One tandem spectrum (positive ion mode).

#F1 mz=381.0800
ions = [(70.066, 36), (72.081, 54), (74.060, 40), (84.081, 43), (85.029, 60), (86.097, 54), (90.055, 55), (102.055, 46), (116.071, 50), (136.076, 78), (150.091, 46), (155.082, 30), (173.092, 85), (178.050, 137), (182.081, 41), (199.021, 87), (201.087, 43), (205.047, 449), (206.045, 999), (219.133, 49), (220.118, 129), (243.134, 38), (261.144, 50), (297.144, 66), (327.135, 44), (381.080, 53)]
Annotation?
Composition C15H18NaO10+; not identified further. Another ion of the same compound would help confirm this. Some main peaks are unassigned, so the spectrum may be mixed. RT 0.7 min.

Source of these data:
Source: Mus musculus
Mass spectrometer: QExactive
Material: feces
Time: 1 week
Strain: DBA/2J
Study: Mouse Paroxetine administration
Accession: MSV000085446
